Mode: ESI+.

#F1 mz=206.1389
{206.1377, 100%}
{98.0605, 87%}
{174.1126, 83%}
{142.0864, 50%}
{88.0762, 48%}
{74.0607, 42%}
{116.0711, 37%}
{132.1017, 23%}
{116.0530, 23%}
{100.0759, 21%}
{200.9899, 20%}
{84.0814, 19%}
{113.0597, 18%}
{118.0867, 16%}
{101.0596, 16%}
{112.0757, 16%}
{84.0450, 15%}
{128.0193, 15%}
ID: Likely formula C9H19NO4 ([M+H]+, ion C9H20NO4+). Retention time: 0.7 min.
Possible structures for C9H19NO4 [M+H]+ (probability): 4-(dimethylamino)-2-methoxy-6-methyloxane-3,5-diol, COC1OC(C)C(O)C(N(C)C)C1O (0.17); not listed (0.83)
Peak assignments: 206.1377 = C9H20NO4+ (precursor); 174.1126 = C8H16NO3+ (loss of CH4O); 142.0864 = C7H12NO2+ (loss of C2H8O2); 132.1017 = C6H14NO2+ (loss of C3H6O2); 118.0867 = C5H12NO2+ (loss of C4H8O2); 116.0711 = C5H10NO2+ (loss of C4H10O2); 113.0597 = C6H9O2+ (loss of C3H11NO2); 112.0757 = C6H10NO+ (loss of C3H10O3); 101.0596 = C5H9O2+; 100.0759 = C5H10NO+; 98.0605 = C5H8NO+; 88.0762 = C4H10NO+; 84.0814 = C5H10N+; 84.0450 = C4H6NO+; 74.0607 = C3H8NO+

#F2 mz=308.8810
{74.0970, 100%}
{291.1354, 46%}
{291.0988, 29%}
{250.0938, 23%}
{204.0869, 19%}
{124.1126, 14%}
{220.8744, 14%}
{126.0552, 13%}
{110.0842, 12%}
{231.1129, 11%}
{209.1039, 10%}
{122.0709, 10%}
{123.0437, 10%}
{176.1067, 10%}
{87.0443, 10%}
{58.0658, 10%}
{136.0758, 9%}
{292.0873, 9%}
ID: Fragments with one fitting formula: 87.0443 C4H7O2+, 74.0970 C4H12N+, 58.0658 C3H8N+. Retention time: 0.8 min.

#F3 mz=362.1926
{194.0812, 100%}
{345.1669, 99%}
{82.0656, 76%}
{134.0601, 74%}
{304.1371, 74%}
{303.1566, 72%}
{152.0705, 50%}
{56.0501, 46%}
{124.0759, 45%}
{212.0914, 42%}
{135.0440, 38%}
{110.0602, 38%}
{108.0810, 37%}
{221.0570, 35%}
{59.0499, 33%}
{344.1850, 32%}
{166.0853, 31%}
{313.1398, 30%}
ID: Losses from the precursor: NH3 to 345.1669. Fragments with one fitting formula: 134.0601 C8H8NO+, 124.0759 C7H10NO+, 110.0602 C6H8NO+, 108.0810 C7H10N+, 82.0656 C5H8N+, 56.0501 C3H6N+. Retention time: 0.8 min.

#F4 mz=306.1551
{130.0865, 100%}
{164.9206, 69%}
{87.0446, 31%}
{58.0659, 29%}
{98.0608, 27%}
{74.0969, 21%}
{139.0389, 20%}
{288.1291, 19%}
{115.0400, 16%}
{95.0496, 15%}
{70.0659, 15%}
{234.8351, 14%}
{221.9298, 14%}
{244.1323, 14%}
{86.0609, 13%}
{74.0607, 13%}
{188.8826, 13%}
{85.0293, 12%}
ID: Best ion formula, uncertain: C13H24NO7+. Retention time: 0.8 min.
Possible structures for C13H23NO7 [M+H]+ (probability): COCCOC(=O)CCC(=O)OCN(C)CCC(=O)OC (0.25); CC1OCC(O)C(O)C1NC1C=C(CO)C(O)C(O)C1O (0.08); not listed (0.67)
Peak assignments: 139.0389 = C7H7O3+; 130.0865 = C6H12NO2+; 115.0400 = C5H7O3+; 98.0608 = C5H8NO+; 95.0496 = C6H7O+; 87.0446 = C4H7O2+; 86.0609 = C4H8NO+; 85.0293 = C4H5O2+; 74.0969 = C4H12N+; 74.0607 = C3H8NO+; 70.0659 = C4H8N+; 58.0659 = C3H8N+

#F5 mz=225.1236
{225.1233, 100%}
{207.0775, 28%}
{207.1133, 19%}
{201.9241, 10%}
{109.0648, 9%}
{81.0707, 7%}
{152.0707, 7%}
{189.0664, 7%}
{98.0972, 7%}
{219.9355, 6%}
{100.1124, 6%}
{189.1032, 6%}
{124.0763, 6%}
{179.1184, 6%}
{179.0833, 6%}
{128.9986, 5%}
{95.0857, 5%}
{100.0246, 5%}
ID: Likely formula C11H16N2O3 ([M+H]+, ion C11H17N2O3+). Retention time: 1.0 min.
Possible structures for C11H16N2O3 [M+H]+ (probability): Nifenalol, CC(C)NCC(O)c1ccc([N+](=O)[O-])cc1 (0.10); not listed (0.90)
Peak assignments: 225.1233 = C11H17N2O3+ (precursor); 207.1133 = C11H15N2O2+ (loss of H2O); 189.1032 = C11H13N2O+ (loss of 2 H2O); 179.1184 = C10H15N2O+ (loss of CH2O2); 152.0707 = C8H10NO2+ (loss of C3H7NO); 124.0763 = C7H10NO+; 109.0648 = C7H9O+; 100.1124 = C6H14N+; 98.0972 = C6H12N+; 95.0857 = C7H11+; 81.0707 = C6H9+

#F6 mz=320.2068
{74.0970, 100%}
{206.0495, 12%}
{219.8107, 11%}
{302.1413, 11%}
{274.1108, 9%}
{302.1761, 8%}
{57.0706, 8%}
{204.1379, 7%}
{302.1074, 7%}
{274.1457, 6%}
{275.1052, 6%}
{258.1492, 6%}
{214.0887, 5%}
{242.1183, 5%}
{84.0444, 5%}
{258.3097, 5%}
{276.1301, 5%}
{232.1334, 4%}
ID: Best ion formula, uncertain: C15H30NO6+. Another ion of the same compound would help confirm this. Retention time: 1.5 min.
Peak assignments: 232.1334 = C14H18NO2+ (loss of CH12O4); 84.0444 = C4H6NO+; 74.0970 = C4H12N+; 57.0706 = C4H9+

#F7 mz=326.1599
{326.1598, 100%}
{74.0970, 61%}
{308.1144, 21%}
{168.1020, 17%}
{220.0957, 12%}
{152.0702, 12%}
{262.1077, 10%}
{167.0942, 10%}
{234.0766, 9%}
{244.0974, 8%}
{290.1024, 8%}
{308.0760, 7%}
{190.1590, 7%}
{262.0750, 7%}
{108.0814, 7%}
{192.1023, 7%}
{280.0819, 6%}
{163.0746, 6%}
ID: Fragments with one fitting formula: 108.0814 C7H10N+, 74.0970 C4H12N+. Retention time: 1.7 min.

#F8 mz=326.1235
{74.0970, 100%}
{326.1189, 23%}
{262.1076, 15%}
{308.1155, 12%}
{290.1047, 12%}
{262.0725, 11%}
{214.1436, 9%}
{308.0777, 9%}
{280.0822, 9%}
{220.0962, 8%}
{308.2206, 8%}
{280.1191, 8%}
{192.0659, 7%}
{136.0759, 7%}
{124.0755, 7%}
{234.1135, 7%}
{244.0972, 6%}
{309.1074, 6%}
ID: Likely formula C15H19NO7 ([M+H]+, ion C15H20NO7+). Retention time: 1.8 min.
Peak assignments: 280.1191 = C14H18NO5+ (loss of CH2O2); 280.0822 = C13H14NO6+ (loss of C2H6O); 262.1076 = C14H16NO4+ (loss of CH2O2 + H2O); 262.0725 = C13H12NO5+ (loss of C2H8O2); 244.0972 = C14H14NO3+ (loss of CH6O4); 234.1135 = C13H16NO3+ (loss of C2H4O4); 192.0659 = C10H10NO3+; 136.0759 = C8H10NO+; 124.0755 = C7H10NO+; 74.0970 = C4H12N+

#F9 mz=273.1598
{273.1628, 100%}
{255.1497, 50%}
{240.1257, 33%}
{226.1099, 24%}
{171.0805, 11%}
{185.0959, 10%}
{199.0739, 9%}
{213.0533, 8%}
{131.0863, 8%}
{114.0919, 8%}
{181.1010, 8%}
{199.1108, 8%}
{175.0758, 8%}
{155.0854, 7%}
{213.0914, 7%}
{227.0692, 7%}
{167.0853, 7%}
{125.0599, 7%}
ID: Losses from the precursor: H2O to 255.1497. Fragments with one fitting formula: 171.0805 C12H11O+, 131.0863 C10H11+, 125.0599 C7H9O2+, 114.0919 C6H12NO+. Retention time: 2.1 min.

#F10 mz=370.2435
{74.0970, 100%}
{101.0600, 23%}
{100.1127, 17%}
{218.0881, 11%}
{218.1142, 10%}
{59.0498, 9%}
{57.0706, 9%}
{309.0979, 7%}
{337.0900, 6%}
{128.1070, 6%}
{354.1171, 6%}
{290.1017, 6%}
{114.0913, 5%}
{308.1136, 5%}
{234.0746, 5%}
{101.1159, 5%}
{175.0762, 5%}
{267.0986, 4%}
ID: Best ion formula, uncertain: C16H36NO8+. Another ion of the same compound would help confirm this. Retention time: 2.3 min.
Peak assignments: 175.0762 = C11H11O2+; 128.1070 = C7H14NO+; 114.0913 = C6H12NO+; 101.0600 = C5H9O2+; 100.1127 = C6H14N+; 74.0970 = C4H12N+; 59.0498 = C3H7O+; 57.0706 = C4H9+

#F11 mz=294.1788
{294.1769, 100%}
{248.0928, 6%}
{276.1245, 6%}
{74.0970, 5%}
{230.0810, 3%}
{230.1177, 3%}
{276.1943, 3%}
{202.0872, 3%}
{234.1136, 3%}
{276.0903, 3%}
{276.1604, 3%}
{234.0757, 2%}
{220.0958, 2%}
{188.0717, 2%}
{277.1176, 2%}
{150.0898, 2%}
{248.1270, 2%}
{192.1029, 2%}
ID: Fragments with one fitting formula: 74.0970 C4H12N+. Retention time: 2.4 min.

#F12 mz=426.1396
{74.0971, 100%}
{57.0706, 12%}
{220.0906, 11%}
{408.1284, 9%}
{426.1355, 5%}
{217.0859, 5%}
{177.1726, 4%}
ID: Best ion formula, uncertain: C19H24NO10+. Another ion of the same compound would help confirm this. Retention time: 2.5 min.
Peak assignments: 217.0859 = C13H13O3+; 74.0971 = C4H12N+; 57.0706 = C4H9+

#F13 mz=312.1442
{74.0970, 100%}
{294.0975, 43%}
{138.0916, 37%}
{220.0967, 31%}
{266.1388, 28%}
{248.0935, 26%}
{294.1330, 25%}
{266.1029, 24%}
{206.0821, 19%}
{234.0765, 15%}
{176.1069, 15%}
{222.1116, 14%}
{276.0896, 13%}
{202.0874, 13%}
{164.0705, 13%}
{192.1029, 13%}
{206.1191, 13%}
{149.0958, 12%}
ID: Losses from the precursor: CH2O2 to 266.1388, C2H6O to 266.1029. Fragments with one fitting formula: 138.0916 C8H12NO+, 74.0970 C4H12N+. Retention time: 2.7 min.

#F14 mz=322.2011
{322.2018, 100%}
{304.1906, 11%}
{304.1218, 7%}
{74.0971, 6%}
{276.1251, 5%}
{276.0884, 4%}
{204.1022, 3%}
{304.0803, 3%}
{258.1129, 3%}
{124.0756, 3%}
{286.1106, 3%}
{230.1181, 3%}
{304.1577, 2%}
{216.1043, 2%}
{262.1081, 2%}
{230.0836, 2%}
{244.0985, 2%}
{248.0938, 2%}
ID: Best ion formula, uncertain: C18H28NO4+. Retention time: 2.7 min.

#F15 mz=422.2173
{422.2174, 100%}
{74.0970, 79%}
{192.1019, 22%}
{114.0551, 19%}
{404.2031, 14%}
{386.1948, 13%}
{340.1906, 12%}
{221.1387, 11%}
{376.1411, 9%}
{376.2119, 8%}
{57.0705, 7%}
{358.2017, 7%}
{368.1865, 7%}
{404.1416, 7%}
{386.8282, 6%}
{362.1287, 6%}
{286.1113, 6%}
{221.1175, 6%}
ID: Likely formula C22H31NO7 ([M+H]+, ion C22H32NO7+). Retention time: 3.0 min.
Peak assignments: 422.2174 = C22H32NO7+ (precursor); 376.2119 = C21H30NO5+ (loss of CH2O2); 368.1865 = C22H26NO4+ (loss of 3 H2O); 358.2017 = C21H28NO4+ (loss of CH2O2 + H2O); 221.1387 = C10H21O5+; 221.1175 = C13H17O3+; 192.1019 = C11H14NO2+; 114.0551 = C5H8NO2+; 74.0970 = C4H12N+; 57.0705 = C4H9+

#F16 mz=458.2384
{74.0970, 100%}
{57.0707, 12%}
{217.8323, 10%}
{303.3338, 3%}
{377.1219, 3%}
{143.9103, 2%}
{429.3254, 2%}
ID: Fragments with one fitting formula: 74.0970 C4H12N+. Tentative formulas, best first: C22H36NO9+, score 0.24. Retention time: 3.3 min.

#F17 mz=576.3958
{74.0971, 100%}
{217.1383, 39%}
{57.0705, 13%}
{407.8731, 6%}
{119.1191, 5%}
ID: Fragments with one fitting formula: 74.0971 C4H12N+, 57.0705 C4H9+. Retention time: 3.6 min.

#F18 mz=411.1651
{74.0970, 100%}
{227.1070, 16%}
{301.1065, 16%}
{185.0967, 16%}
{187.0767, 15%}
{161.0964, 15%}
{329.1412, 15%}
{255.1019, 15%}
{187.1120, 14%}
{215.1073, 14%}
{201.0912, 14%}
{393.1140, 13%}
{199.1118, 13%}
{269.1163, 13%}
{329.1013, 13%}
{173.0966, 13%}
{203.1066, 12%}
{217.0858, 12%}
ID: Best ion formula, uncertain: C20H27O9+. Retention time: 3.6 min.
Peak assignments: 227.1070 = C15H15O2+; 217.0858 = C13H13O3+; 215.1073 = C14H15O2+; 203.1066 = C13H15O2+; 201.0912 = C13H13O2+; 199.1118 = C14H15O+; 187.1120 = C13H15O+; 187.0767 = C12H11O2+; 185.0967 = C13H13O+; 173.0966 = C12H13O+; 161.0964 = C11H13O+

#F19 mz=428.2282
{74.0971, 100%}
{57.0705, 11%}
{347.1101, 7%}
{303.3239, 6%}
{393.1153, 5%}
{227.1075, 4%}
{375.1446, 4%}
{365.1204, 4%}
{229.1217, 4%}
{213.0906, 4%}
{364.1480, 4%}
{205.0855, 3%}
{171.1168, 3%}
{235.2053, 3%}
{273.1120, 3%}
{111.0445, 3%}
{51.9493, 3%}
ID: Fragments with one fitting formula: 74.0971 C4H12N+, 57.0705 C4H9+. Retention time: 4.0 min.

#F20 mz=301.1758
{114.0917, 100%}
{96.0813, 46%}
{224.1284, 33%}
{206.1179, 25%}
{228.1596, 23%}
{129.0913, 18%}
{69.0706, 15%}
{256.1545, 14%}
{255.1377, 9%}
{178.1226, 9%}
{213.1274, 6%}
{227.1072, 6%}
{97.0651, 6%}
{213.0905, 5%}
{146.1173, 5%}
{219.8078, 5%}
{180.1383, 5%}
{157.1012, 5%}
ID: Losses from the precursor: CH3NO to 256.1545. Tentative formulas, best first: C14H25N2O5+, score 0.61. Top candidate: [M+H]+ of C14H24N2O5. Under C14H25N2O5+: fragments: 256.1545 C13H22NO4+, 228.1596 C12H22NO3+, 224.1284 C12H18NO3+, 206.1179 C12H16NO2+, 180.1383 C11H18NO+, 178.1226 C11H16NO+, 157.1012 C12H13+, 146.1173 C7H16NO2+, 129.0913 C7H13O2+, 114.0917 C6H12NO+, 97.0651 C6H9O+, 96.0813 C6H10N+, 69.0706 C5H9+. Retention time: 4.3 min.

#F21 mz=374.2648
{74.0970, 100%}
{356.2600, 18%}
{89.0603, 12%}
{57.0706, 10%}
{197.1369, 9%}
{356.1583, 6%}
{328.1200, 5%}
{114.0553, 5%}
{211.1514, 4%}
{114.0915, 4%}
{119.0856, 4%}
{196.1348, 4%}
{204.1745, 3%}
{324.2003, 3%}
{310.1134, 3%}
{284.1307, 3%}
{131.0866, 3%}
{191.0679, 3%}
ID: Fragments with one fitting formula: 89.0603 C4H9O2+, 74.0970 C4H12N+. Tentative formulas, best first: C18H36N3O5+, score 0.11. Retention time: 4.3 min.

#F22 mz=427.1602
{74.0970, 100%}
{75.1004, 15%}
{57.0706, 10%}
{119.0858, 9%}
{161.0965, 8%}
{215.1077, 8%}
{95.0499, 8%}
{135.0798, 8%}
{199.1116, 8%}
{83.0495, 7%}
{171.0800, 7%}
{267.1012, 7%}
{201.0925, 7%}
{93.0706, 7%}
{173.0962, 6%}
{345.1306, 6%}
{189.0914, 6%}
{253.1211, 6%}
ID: Best ion formula, uncertain: C20H27O10+. Another ion of the same compound would help confirm this. Some main peaks are unassigned, so the spectrum may be mixed. Retention time: 4.6 min.

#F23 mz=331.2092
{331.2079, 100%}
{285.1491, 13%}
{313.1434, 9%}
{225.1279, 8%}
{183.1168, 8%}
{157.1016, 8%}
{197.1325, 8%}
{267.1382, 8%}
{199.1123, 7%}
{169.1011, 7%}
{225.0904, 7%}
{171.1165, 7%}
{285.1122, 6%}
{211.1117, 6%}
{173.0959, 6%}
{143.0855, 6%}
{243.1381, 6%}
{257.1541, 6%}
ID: Reads as calcium adduct ion (CaC15H35N2OS+). Retention time: 4.7 min.

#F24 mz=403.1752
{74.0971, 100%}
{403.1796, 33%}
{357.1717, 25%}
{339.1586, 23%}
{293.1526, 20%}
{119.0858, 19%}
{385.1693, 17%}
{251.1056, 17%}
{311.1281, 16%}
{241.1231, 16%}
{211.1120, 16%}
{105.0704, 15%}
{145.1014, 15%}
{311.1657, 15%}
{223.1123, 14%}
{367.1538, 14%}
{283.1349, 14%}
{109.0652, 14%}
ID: Likely formula C22H26O7 ([M+H]+, ion C22H27O7+). Retention time: 5.1 min.
Peak assignments: 403.1796 = C22H27O7+ (precursor); 357.1717 = C21H25O5+ (loss of CH2O2); 311.1657 = C20H23O3+ (loss of C2H4O4); 311.1281 = C19H19O4+ (loss of C3H8O3); 241.1231 = C16H17O2+; 223.1123 = C16H15O+; 211.1120 = C15H15O+; 145.1014 = C11H13+; 119.0858 = C9H11+; 109.0652 = C7H9O+; 105.0704 = C8H9+

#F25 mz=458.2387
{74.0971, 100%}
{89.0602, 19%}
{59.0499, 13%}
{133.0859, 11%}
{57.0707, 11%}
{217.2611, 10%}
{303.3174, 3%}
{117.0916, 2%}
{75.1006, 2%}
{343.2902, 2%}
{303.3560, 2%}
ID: Best ion formula, uncertain: C22H36NO9+. Another ion of the same compound would help confirm this. Retention time: 5.3 min.
Peak assignments: 133.0859 = C6H13O3+; 89.0602 = C4H9O2+; 74.0971 = C4H12N+; 59.0499 = C3H7O+; 57.0707 = C4H9+

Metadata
Source given for the study: environmental samples
Acquired on: Q Exactive HF
Study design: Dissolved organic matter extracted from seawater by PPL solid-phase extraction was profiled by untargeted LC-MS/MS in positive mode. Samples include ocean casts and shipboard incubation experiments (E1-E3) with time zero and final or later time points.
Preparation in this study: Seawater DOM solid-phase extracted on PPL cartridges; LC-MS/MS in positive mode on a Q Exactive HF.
Run details: extract: PPL solid-phase extraction; method: LC-MS/MS positive mode, Q Exactive HF; setting: ocean cast 43; material: seawater dissolved organic matter
Study: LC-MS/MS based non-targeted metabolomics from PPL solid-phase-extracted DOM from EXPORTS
Tags: DOM, LC-MS/MS
Repository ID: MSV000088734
